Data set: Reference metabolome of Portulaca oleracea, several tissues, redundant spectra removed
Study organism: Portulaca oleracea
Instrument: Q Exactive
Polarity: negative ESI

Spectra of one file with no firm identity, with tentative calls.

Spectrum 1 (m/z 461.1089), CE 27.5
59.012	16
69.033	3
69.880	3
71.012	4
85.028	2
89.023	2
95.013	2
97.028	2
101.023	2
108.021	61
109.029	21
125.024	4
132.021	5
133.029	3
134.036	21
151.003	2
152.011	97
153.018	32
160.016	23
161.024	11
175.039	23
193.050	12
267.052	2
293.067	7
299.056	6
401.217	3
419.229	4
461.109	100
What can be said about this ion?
Ion C22H21O11-, likely [M-H]- of C22H22O11; structure open.

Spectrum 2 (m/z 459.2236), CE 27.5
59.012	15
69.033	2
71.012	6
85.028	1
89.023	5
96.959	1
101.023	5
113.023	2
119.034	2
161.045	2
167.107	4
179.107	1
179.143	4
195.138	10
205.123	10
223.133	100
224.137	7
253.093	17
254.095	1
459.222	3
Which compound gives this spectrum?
Ion C22H35O10-, likely [M-H]- of C22H36O10; structure open.
Peak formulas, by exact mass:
- 195.138 C12H19O2-
- 205.123 C13H17O2-
- 223.133 C13H19O3-
- 253.093 C9H17O8-
- 459.222 precursor

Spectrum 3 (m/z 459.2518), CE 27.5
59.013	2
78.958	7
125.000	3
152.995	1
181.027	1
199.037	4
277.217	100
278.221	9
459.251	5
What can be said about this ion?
[M-H]- of C23H41O7P; a weak lead is CCC=CCC=CCC=CCCCCCCCC(=O)OCC(O)COP(=O)(O)OCC or something close to it.
Chance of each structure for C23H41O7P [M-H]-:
- CCC=CCC=CCC=CCCCCCCCC(=O)OCC(O)COP(=O)(O)OCC: 0.53
- CCC=CCC=CCC=CCCCCCCCC(=O)OC(CO)COP(=O)(O)OCC (in silico): 0.03
- other: 0.44
Peak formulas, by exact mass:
- 199.037 C5H12O6P-
- 277.217 C18H29O2-
- 459.251 precursor

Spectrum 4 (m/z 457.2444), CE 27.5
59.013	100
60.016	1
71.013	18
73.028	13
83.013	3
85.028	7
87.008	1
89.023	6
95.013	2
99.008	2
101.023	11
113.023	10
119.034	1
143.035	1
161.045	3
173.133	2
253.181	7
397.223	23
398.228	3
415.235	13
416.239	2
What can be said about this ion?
Neutral losses: C2H2O to 415.235, C2H4O2 to 397.223. Formula: undetermined. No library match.

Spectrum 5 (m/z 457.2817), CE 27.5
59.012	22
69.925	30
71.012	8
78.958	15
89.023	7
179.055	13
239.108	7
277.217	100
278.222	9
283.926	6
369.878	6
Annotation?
Candidate ion formulas, none certain: C25H37N4O4-, score 0.10. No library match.

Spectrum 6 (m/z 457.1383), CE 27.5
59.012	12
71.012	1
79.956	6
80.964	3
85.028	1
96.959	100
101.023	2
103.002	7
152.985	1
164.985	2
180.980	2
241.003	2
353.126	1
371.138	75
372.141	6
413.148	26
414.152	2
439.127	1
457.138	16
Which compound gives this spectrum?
Best ion formula, uncertain: C17H29O12S-.

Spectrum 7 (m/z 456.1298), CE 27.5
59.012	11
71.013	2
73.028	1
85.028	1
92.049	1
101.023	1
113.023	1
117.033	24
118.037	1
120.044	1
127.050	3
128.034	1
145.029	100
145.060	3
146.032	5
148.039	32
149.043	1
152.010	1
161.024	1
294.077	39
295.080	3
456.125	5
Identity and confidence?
Ion C23H22NO9-, likely [M-H]- of C23H23NO9; structure open.

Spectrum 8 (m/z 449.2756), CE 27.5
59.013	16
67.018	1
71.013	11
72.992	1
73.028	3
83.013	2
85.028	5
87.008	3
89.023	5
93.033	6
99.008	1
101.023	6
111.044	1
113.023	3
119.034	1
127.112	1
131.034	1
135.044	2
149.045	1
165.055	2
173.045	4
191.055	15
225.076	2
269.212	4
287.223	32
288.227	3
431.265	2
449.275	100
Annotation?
Neutral losses: C6H10O5 to 287.223, C6H12O6 to 269.212. Formula: undetermined. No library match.

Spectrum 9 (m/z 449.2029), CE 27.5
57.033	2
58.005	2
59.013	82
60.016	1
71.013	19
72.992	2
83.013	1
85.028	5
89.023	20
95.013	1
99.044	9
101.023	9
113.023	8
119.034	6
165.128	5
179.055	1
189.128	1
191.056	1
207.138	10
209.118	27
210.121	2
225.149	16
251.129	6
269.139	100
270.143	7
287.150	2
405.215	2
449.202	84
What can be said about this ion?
Best ion formula, uncertain: C20H33O11-. The call may need more than this one scan.
Peak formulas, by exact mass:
- 207.138 C13H19O2-
- 209.118 C12H17O3-
- 225.149 C13H21O3-
- 251.129 C14H19O4-
- 269.139 C14H21O5-
- 449.202 precursor

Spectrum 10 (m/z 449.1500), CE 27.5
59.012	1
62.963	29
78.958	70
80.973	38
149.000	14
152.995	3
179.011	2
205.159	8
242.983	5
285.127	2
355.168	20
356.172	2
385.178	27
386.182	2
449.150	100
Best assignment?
Ion C19H31O8P2-, likely [M-H]- of C19H32O8P2; structure open.

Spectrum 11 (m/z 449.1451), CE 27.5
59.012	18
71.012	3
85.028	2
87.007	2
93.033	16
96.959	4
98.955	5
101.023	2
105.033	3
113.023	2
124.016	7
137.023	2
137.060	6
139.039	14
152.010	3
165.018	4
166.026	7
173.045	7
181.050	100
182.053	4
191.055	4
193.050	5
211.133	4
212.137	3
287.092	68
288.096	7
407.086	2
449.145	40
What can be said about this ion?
Neutral losses: C6H10O5 to 287.092. Low-mass fragments fit 166.026 C6H4N3O3-. Formula: undetermined. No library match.

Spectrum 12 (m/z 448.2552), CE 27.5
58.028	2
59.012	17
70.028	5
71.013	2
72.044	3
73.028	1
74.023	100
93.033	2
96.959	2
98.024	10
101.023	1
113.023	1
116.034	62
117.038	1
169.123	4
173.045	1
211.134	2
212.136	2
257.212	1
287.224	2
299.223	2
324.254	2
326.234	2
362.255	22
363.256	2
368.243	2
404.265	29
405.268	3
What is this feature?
Neutral losses: CO2 to 404.265, C3H2O3 to 362.255. Formula: undetermined. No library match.

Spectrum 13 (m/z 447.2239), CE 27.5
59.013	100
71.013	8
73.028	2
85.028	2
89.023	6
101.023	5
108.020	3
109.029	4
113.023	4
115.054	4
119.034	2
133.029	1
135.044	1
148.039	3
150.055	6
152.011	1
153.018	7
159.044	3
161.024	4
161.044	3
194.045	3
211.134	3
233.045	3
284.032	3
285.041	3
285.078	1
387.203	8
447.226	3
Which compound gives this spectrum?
Best ion formula, uncertain: C21H35O10-. The call may need more than this one scan.

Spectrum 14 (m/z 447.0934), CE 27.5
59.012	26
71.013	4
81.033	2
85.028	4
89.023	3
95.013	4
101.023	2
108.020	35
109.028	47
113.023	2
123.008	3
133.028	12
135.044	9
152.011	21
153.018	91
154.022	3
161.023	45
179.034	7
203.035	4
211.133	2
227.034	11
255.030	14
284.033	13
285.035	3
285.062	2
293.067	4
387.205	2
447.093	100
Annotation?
Ion C21H19O11-, likely [M-H]- of C21H20O11; structure open.

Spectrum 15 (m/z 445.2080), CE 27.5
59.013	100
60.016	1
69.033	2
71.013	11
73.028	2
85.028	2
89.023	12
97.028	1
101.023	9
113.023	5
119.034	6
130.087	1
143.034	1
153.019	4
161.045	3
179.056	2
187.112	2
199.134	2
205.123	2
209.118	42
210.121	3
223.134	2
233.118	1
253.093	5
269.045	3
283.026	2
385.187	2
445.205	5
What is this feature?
Best ion formula, uncertain: C21H33O10-. The call may need more than this one scan.
